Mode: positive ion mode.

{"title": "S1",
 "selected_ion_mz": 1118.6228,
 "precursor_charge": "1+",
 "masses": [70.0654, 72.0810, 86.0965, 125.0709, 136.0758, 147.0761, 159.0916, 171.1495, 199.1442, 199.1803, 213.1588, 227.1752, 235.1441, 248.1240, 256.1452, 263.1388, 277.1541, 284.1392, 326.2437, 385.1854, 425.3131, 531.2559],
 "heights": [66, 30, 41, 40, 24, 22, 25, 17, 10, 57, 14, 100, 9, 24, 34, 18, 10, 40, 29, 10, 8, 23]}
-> Best ion formula, uncertain: C56H84N11O13+. RT = 3.9 min.
Peaks:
  70.0654 C4H8N+
  72.0810 C4H10N+
  86.0965 C5H12N+
  125.0709 C6H9N2O+
  136.0758 C8H10NO+
  147.0761 C5H11N2O3+
  159.0916 C10H11N2+
  171.1495 C9H19N2O+
  199.1442 C10H19N2O2+
  199.1803 C11H23N2O+
  213.1588 C11H21N2O2+
  227.1752 C12H23N2O2+
  235.1441 C13H19N2O2+
  248.1240 C9H18N3O5+
  256.1452 C15H18N3O+
  263.1388 C14H19N2O3+
  277.1541 C15H21N2O3+
  284.1392 C16H18N3O2+
  326.2437 C17H32N3O3+

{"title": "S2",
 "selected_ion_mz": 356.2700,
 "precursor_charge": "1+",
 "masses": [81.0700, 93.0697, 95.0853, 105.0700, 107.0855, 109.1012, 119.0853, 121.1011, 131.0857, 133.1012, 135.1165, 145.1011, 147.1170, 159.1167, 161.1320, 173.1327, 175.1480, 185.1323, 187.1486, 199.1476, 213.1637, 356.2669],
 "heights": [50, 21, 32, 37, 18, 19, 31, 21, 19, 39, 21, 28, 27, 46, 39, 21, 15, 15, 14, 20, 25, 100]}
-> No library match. Candidate ion formulas, none certain: C22H34N3O+ 0.14. Fragments with one fitting formula: 173.1327 C13H17+, 161.1320 C12H17+, 159.1167 C12H15+, 147.1170 C11H15+, 145.1011 C11H13+, 135.1165 C10H15+, 133.1012 C10H13+, 131.0857 C10H11+, 121.1011 C9H13+, 119.0853 C9H11+, 109.1012 C8H13+, 107.0855 C8H11+, 105.0700 C8H9+, 95.0853 C7H11+, 93.0697 C7H9+, 81.0700 C6H9+. RT = 4.3 min

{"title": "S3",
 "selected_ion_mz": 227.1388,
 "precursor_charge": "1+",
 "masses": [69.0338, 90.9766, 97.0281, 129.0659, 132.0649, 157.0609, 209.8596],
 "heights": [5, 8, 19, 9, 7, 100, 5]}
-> [M+H]+ of C11H18N2O3, probably pentobarbital, CCCC(C)C1(CC)C(=O)NC(=O)NC1=O. RT = 6.0 min.
Possible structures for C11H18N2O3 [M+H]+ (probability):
  pentobarbital, CCCC(C)C1(CC)C(=O)NC(=O)NC1=O, p=0.73
  none of these, p=0.27
Peaks:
  69.0338 C4H5O+ (loss of C7H14N2O2)
  97.0281 C5H5O2+ (loss of C6H14N2O)
  129.0659 C5H9N2O2+ (loss of C6H10O)
  132.0649 C5H10NO3+ (loss of C6H9N)
  157.0609 C6H9N2O3+ (piece *C1(CC)C(=O)NC(=O)NC1=O)

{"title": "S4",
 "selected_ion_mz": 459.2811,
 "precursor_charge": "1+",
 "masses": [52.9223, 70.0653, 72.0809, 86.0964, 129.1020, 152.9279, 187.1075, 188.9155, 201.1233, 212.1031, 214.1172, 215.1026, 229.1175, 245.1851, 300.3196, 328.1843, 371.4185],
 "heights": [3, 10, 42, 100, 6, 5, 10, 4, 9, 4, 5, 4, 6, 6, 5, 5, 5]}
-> Tentatively CCC(C)C(N)C(=O)NC(CC(C)C)C(=O)NC(CC(=O)O)C(=O)NC(C(=O)O)C(C)C or a related isomer (C21H38N4O7, [M+H]+). RT = 3.1 min.
Peaks:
  70.0653 C4H8N+
  72.0809 C4H10N+
  86.0964 C5H12N+
  129.1020 C6H13N2O+
  187.1075 C8H15N2O3+
  201.1233 C9H17N2O3+
  212.1031 C9H14N3O3+
  215.1026 C9H15N2O4+
  229.1175 C10H17N2O4+
  245.1851 C12H25N2O3+

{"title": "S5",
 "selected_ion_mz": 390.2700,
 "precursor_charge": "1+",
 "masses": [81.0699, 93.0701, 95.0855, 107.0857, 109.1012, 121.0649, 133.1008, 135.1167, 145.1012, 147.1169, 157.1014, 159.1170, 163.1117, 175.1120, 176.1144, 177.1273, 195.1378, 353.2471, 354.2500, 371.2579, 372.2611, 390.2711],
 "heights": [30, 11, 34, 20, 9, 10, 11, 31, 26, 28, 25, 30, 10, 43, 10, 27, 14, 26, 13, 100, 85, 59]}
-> The ion is C24H37O4+. Likely class: Steroids and steroid derivatives. The selected precursor is its M+1 isotope peak. RT = 4.9 min

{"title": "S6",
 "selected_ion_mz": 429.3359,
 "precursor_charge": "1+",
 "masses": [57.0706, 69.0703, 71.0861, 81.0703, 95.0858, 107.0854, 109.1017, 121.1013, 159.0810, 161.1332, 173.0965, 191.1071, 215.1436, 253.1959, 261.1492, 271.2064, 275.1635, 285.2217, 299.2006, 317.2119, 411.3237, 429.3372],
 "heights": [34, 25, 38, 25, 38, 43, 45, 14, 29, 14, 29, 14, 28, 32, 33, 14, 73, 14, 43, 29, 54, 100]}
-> Ion C28H45O3+, likely [M+H]+ of C28H44O3; structure open. RT = 7.0 min.
Possible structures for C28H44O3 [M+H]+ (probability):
  Ergosterol peroxide, CC(C)C(C)C=CC(C)C1CCC2C1(C)CCC1C23C=CC2(CC(O)CCC12C)OO3, p=0.28
  3beta,5alpha-dihydroxyergosta-7,22-dien-6-one, CC(C)C(C)C=CC(C)C1CCC2C3=CC(=O)C4(O)CC(O)CCC4(C)C3CCC21C, p=0.04
  none of these, p=0.68
Peaks:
  57.0706 C4H9+
  69.0703 C5H9+
  71.0861 C5H11+
  81.0703 C6H9+
  95.0858 C7H11+
  107.0854 C8H11+
  109.1017 C8H13+
  121.1013 C9H13+
  159.0810 C11H11O+
  161.1332 C12H17+
  173.0965 C12H13O+
  191.1071 C12H15O2+
  215.1436 C15H19O+
  261.1492 C16H21O3+ (loss of C12H24)
  271.2064 C19H27O+ (loss of C9H18O2)
  275.1635 C17H23O3+ (loss of C11H22)
  285.2217 C20H29O+ (loss of C8H16O2)
  299.2006 C20H27O2+ (loss of C8H18O)
  317.2119 C20H29O3+ (loss of C8H16)
  429.3372 C28H45O3+ (precursor)

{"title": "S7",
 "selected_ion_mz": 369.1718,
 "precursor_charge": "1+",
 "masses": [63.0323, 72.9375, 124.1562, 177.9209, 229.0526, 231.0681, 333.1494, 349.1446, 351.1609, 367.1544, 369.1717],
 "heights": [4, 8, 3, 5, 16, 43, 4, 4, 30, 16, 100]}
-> Reads as iron adduct ion (FeC18H33O4+). RT = 5.3 min

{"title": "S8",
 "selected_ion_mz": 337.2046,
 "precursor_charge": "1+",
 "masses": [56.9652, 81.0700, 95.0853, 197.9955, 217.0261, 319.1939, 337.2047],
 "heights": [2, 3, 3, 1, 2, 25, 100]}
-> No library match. Candidate ion formulas, none certain: C19H30ClN2O+ 0.14. Precursor loses H2O to 319.1939. Fragments with one fitting formula: 95.0853 C7H11+, 81.0700 C6H9+. RT = 6.4 min

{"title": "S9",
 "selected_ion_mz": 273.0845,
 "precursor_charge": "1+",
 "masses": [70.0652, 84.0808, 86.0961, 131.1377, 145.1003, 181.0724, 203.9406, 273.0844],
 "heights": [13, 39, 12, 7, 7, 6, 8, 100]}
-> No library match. No confident formula. Fragments with one fitting formula: 86.0961 C5H12N+, 84.0808 C5H10N+, 70.0652 C4H8N+. Commonly read as 86.0961 (leucine or isoleucine immonium), 84.0808 (lysine or pipecolate immonium), 70.0652 (proline immonium), though other structures fit. RT = 3.1 min

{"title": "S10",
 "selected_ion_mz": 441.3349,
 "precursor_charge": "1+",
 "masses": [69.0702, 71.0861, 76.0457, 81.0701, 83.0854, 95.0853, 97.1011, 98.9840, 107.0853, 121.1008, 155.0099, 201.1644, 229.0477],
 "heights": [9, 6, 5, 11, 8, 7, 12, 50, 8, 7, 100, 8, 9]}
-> Best ion formula, uncertain: C29H45O3+. This scan alone may not settle the call. Much of the strong signal is not assigned to this ion. RT = 6.1 min

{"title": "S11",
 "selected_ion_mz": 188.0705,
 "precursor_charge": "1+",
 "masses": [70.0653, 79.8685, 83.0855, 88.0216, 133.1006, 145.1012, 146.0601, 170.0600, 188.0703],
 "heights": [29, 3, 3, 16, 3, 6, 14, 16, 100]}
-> The ion is C11H10NO2+. RT = 3.5 min

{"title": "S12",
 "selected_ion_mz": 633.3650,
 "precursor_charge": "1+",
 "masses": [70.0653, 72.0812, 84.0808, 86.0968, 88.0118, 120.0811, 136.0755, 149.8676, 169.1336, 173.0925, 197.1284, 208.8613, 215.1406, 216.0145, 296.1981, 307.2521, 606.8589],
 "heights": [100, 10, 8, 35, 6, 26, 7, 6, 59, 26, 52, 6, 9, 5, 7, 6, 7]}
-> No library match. No confident formula. Fragments with one fitting formula: 173.0925 C7H13N2O3+, 169.1336 C9H17N2O+, 136.0755 C8H10NO+, 120.0811 C8H10N+, 86.0968 C5H12N+, 84.0808 C5H10N+, 72.0812 C4H10N+, 70.0653 C4H8N+. Commonly read as 120.0811 (phenylalanine immonium), 86.0968 (leucine or isoleucine immonium), 70.0653 (proline immonium), though other structures fit. RT = 3.1 min

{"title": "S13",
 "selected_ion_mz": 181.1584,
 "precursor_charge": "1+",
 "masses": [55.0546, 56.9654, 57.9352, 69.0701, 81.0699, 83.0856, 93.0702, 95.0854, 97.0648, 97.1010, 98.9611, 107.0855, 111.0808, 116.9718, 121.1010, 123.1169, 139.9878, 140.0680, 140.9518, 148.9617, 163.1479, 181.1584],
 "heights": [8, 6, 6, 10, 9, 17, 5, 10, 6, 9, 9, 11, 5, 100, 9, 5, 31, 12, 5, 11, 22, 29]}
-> The ion is C12H21O+. Much of the strong signal is not assigned to this ion. RT = 6.9 min

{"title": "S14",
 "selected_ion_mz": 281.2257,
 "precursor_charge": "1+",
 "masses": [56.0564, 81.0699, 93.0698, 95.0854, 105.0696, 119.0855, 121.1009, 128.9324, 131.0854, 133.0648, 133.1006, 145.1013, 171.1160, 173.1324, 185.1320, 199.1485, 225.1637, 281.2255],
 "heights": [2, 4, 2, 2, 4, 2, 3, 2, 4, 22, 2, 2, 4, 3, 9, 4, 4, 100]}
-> Best ion formula, uncertain: C21H29+. This scan alone may not settle the call. RT = 4.1 min.
Peaks:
  81.0699 C6H9+
  93.0698 C7H9+ (loss of C14H20)
  95.0854 C7H11+ (loss of C14H18)
  105.0696 C8H9+ (loss of C13H20)
  119.0855 C9H11+ (loss of C12H18)
  121.1009 C9H13+ (loss of C12H16)
  131.0854 C10H11+ (loss of C11H18)
  133.1006 C10H13+ (loss of C11H16)
  145.1013 C11H13+ (loss of C10H16)
  171.1160 C13H15+ (loss of C8H14)
  173.1324 C13H17+ (loss of C8H12)
  185.1320 C14H17+ (loss of C7H12)
  199.1485 C15H19+ (loss of C6H10)
  225.1637 C17H21+ (loss of C4H8)
  281.2255 C21H29+ (precursor)

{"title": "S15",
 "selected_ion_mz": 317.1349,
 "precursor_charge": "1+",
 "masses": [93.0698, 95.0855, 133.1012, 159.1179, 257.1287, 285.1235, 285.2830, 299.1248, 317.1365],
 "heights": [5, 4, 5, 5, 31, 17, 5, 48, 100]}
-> The ion is C16H22NaO5+. This scan alone may not settle the call. RT = 4.2 min

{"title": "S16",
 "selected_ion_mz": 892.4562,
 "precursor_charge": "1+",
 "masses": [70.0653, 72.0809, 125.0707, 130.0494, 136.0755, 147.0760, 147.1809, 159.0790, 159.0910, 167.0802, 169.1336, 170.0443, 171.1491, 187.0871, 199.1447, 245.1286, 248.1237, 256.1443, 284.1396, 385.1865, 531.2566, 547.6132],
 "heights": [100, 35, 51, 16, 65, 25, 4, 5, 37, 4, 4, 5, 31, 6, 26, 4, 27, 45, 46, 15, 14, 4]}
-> [M+H]+ of C44H61N9O11; probably CC(C)C(N)C(=O)NC(C(=O)NC(Cc1ccc(O)cc1)C(=O)N1CCCC1C(=O)NC(Cc1c[nH]c2ccccc12)C(=O)NC(C(=O)NC(CCC(N)=O)C(=O)O)C(C)O)C(C)C or a near isomer. RT = 3.2 min.
Possible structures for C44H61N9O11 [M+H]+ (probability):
  CC(C)C(N)C(=O)NC(C(=O)NC(Cc1ccc(O)cc1)C(=O)N1CCCC1C(=O)NC(Cc1c[nH]c2ccccc12)C(=O)NC(C(=O)NC(CCC(N)=O)C(=O)O)C(C)O)C(C)C, p=0.76
  none of these, p=0.24
Peaks:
  70.0653 C4H8N+
  72.0809 C4H10N+
  125.0707 C6H9N2O+
  130.0494 C5H8NO3+
  136.0755 C8H10NO+
  147.0760 C5H11N2O3+
  159.0910 C10H11N2+
  170.0443 C7H8NO4+
  171.1491 C9H19N2O+
  187.0871 C11H11N2O+
  199.1447 C10H19N2O2+
  245.1286 C14H17N2O2+
  248.1237 C9H18N3O5+
  256.1443 C15H18N3O+
  284.1396 C16H18N3O2+

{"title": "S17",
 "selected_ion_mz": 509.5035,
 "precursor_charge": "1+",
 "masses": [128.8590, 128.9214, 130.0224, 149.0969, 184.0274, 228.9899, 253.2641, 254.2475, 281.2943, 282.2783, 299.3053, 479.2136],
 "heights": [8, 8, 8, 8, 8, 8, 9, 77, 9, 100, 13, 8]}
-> Ion C32H65N2O2+, likely [M+H]+ of C32H64N2O2; structure open. RT = 10.4 min.
Possible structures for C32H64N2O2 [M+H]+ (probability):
  N-[2-(tetradecanoylamino)ethyl]hexadecanamide, CCCCCCCCCCCCCCCC(=O)NCCNC(=O)CCCCCCCCCCCCC, p=0.50
  none of these, p=0.50
Peaks:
  149.0969 C10H13O+
  253.2641 C16H33N2+
  254.2475 C16H32NO+
  281.2943 C18H37N2+
  282.2783 C18H36NO+
  299.3053 C18H39N2O+

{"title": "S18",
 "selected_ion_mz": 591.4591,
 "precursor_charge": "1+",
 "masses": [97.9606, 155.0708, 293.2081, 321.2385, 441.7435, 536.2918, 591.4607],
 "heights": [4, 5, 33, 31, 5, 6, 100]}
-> Best ion formula, uncertain: C34H64NaO6+. RT = 8.1 min

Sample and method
Organism or sample type: Rattus
MS platform: Q Exactive
Preparation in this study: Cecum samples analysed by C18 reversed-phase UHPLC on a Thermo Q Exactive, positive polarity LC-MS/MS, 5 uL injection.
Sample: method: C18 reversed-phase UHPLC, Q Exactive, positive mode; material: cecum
Title: SEED - Rat Cecum
Repository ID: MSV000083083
